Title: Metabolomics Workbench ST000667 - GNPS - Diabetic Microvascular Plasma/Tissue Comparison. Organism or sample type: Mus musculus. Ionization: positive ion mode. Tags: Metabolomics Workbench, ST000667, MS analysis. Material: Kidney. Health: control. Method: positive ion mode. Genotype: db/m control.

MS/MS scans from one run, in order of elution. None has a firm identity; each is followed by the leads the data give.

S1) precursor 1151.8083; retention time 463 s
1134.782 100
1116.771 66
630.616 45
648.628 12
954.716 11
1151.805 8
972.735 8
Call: [M+NH4]+ of C60H111NO18; a weak lead is iGb3Cer d18:1/24:1, CCCCCCCCC=CCCCCCCCCCCCCCC(=O)NC(COC1OC(CO)C(OC2OC(CO)C(O)C(OC3OC(CO)C(O)C(O)C3O)C2O)C(O)C1O)C(O)C=CCCCCCCCCCCCCC or something close to it. Likely class: Sphingolipids.
Peak assignments: 1151.805: C60H115N2O18+ (precursor); 1134.782: C60H112NO18+ loss of NH3; 972.735: C54H102NO13+; 648.628: C42H82NO3+
Structure candidates for C60H111NO18 [M+NH4]+, most likely first: 0.11 CCCCCCCCC=CCCCCCCCCCCCCCC(=O)NC(COC1OC(CO)C(OC2OC(CO)C(OC3OC(CO)C(O)C(O)C3O)C(O)C2O)C(O)C1O)C(O)C=CCCCCCCCCCCCCC; 0.05 iGb3Cer d18:1/24:1, CCCCCCCCC=CCCCCCCCCCCCCCC(=O)NC(COC1OC(CO)C(OC2OC(CO)C(O)C(OC3OC(CO)C(O)C(O)C3O)C2O)C(O)C1O)C(O)C=CCCCCCCCCCCCCC; 0.05 CCCCCCCCCC=CC(O)C(COC1OC(CO)C(OC2OC(CO)C(OC3OC(CO)C(O)C(O)C3O)C(O)C2O)C(O)C1O)NC(=O)CCCCCCCCCCCCCCCC=CCCCCCCCCCC; 0.05 CCCCCCCC=CC(O)C(COC1OC(CO)C(OC2OC(CO)C(OC3OC(CO)C(O)C(O)C3O)C(O)C2O)C(O)C1O)NC(=O)CCCCCCCCCCCCCCCCCC=CCCCCCCCCCC; 0.04 CCCCCC=CC(O)C(COC1OC(CO)C(OC2OC(CO)C(OC3OC(CO)C(O)C(O)C3O)C(O)C2O)C(O)C1O)NC(=O)CCCCCCCCCCCCCCCCCCCC=CCCCCCCCCCC; 0.70 other

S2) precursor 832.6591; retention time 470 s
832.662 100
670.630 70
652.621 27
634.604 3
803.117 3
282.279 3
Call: Likely the lipid HexCer 42:2;O2 (C48H91NO8, [M+Na]+). This ion alone may not settle the call.
Peak assignments: 832.662: C48H91NNaO8+ (precursor); 652.621: C41H82NO4+; 282.279: C18H36NO+

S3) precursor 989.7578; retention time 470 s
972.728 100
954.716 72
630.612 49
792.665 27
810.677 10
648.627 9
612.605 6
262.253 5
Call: Composition C54H105N2O13+; not identified further. This ion alone may not settle the call.

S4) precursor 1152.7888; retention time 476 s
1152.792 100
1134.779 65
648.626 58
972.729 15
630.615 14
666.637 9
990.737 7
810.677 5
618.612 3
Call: C60H114NO19+; most likely C60H113NO19 as [M+H]+. No structure assigned.
Peak assignments: 1152.792: C60H114NO19+ (precursor); 666.637: C42H84NO4+; 648.626: C42H82NO3+
Structure candidates for C60H113NO19 [M+H]+, most likely first: 0.09 CCCCCCCCCCCCCC=CC(O)C(COC1OC(CO)C(OC2OC(CO)C(OC3OC(CO)C(O)C(O)C3O)C(O)C2O)C(O)C1O)NC(=O)C(O)CCCCCCCCCCCCCCCCCCCCCC; 0.06 Gb3Cer t18:0/24:1, CCCCCCCCC=CCCCCCCCCCCCCCC(=O)NC(COC1OC(CO)C(OC2OC(CO)C(OC3OC(CO)C(O)C(O)C3O)C(O)C2O)C(O)C1O)C(O)C(O)CCCCCCCCCCCCCC; 0.06 iGb3Cer t18:0/24:1, CCCCCCCCC=CCCCCCCCCCCCCCC(=O)NC(COC1OC(CO)C(OC2OC(CO)C(O)C(OC3OC(CO)C(O)C(O)C3O)C2O)C(O)C1O)C(O)C(O)CCCCCCCCCCCCCC; 0.04 CCCCCCCCCCCCCC=CC(O)C(COC1OC(CO)C(OC2OC(CO)C(O)C(OC3OC(CO)C(O)C(O)C3O)C2O)C(O)C1O)NC(=O)C(O)CCCCCCCCCCCCCCCCCCCCCC (in silico); 0.75 other

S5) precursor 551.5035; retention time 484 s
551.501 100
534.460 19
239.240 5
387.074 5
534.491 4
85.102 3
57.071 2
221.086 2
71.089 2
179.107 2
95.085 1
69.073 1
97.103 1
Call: By mass alone: 95.085 C7H11+, 85.102 C6H13+.

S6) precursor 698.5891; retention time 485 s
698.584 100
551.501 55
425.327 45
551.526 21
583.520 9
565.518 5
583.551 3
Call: Likely inorganic or metal-containing ion.

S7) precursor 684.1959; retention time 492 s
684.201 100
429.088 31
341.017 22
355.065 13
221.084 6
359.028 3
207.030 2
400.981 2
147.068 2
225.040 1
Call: Likely siloxane background ion.

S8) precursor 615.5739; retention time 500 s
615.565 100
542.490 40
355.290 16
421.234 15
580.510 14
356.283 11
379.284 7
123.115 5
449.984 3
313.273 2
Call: Composition C38H76N2NaO2+; not identified further. This ion alone may not settle the call.

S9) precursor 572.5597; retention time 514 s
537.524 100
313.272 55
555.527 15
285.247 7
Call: Ion formula probably C35H74NO4+.
Peak assignments: 537.524: C35H69O3+ loss of H2O + NH3; 313.272: C19H37O3+

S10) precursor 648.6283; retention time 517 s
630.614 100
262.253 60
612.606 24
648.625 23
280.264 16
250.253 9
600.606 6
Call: Composition C42H82NO3+; not identified further.

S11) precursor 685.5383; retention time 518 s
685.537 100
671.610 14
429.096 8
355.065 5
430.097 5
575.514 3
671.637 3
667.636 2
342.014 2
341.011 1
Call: Ion formula probably C41H74NaO6+. This ion alone may not settle the call.

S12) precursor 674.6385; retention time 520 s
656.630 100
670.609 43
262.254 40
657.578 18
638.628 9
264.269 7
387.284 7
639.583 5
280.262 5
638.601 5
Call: A weak lead: Cer 42:0;O2, C42H85NO3, [M+Na]+. This ion alone may not settle the call.
Peak assignments: 656.630: C42H83NNaO2+ loss of H2O; 280.262: C16H35NNaO+; 264.269: C18H34N+; 262.254: C18H32N+

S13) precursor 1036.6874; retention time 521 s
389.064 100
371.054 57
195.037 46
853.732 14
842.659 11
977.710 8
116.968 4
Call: Ion formula probably C53H94N7O13+.
Structure candidates for C53H93N7O13 [M+H]+, most likely first: 0.11 Surfactin C, CC(C)CCCCCCCCCC1CC(O)=NC(CCC(=O)O)C(O)=NC(CC(C)C)C(O)=NC(CC(C)C)C(O)=NC(C(C)C)C(O)=NC(CC(=O)O)C(O)=NC(CC(C)C)C(O)=NC(CC(C)C)C(=O)O1; 0.89 other

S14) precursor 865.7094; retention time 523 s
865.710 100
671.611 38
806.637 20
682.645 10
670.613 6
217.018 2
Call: Likely the lipid SM 44:1;O2 (C49H99N2O6P, [M+Na]+). This ion alone may not settle the call.
Peak assignments: 865.710: C49H99N2NaO6P+ (precursor); 806.637: C46H90NNaO6P+ loss of C3H9N; 670.613: C42H81NNaO3+

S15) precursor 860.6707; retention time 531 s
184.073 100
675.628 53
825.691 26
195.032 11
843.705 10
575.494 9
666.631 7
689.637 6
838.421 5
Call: Ion formula probably C48H95NO9P+.
Peak assignments: 675.628: C44H83O4+; 184.073: C5H15NO4P+

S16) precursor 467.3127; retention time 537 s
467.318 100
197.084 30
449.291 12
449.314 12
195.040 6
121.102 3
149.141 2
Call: By mass alone: 149.141 C5H17N4O+, 121.102 C9H13+.

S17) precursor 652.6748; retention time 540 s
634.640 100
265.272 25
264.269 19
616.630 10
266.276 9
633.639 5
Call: Formula candidates: C46H86N+ (41% of fragment height).

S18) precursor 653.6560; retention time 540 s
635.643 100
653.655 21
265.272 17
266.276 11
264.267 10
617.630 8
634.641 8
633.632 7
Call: Formula candidates: C41H85N2O3+ (44% of fragment height). The first would be C41H84N2O3 as [M+H]+. Assuming C41H85N2O3+: assigned ions: 635.643 C41H83N2O2+, 264.267 C18H34N+.

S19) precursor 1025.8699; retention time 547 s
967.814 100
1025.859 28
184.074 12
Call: Ion formula probably C60H117N2O10+. This ion alone may not settle the call.
Peak assignments: 1025.859: C60H117N2O10+ (precursor); 967.814: C58H111O10+ loss of C2H6N2; 184.074: C9H12O4+•

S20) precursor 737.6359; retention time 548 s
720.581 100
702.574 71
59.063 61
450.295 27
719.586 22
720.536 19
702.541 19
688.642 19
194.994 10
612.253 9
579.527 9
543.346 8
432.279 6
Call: Ion formula probably C44H85N2O6+. This ion alone may not settle the call.

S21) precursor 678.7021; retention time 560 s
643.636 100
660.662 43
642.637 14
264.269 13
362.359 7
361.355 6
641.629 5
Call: Likely inorganic or metal-containing ion.

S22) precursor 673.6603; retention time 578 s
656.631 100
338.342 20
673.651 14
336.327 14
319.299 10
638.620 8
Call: Formula candidates: C44H85N2O2+ (78% of fragment height). Assuming C44H85N2O2+: main product ions: 656.631 C44H82NO2+, 638.620 C44H80NO+, 338.342 C22H44NO+, 336.327 C22H42NO+, 319.299 C22H39O+.

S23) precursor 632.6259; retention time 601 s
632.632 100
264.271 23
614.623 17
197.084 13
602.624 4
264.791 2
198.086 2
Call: Composition C42H82NO2+; not identified further.

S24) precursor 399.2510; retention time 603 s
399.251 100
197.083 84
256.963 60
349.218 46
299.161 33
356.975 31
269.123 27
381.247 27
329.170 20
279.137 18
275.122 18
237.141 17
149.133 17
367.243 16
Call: By mass alone: 149.133 C11H17+.

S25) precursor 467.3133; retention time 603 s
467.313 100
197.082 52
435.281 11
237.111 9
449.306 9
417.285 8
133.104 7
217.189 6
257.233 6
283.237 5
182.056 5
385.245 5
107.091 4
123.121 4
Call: Ion formula probably C30H43O4+.
Peak assignments: 467.313: C30H43O4+ (precursor); 449.306: C30H41O3+ loss of H2O; 237.111: C13H17O4+; 197.082: C10H13O4+

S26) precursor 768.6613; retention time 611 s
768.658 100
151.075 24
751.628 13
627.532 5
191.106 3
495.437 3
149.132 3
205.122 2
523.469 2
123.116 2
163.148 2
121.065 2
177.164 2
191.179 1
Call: By mass alone: 163.148 C12H19+, 149.132 C11H17+, 123.116 C9H15+.

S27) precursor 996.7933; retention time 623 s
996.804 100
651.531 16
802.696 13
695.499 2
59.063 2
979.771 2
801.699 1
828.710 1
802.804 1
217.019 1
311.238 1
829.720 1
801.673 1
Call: Composition C65H106NO6+; not identified further.

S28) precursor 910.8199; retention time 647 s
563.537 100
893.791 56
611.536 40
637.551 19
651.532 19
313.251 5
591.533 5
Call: Composition C59H108NO5+; not identified further. This ion alone may not settle the call.

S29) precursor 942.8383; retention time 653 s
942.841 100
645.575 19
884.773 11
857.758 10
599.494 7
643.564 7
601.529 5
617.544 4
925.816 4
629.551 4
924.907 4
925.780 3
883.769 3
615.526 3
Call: Composition C60H110NO6+; not identified further. The selected precursor is its M+2 isotope peak.
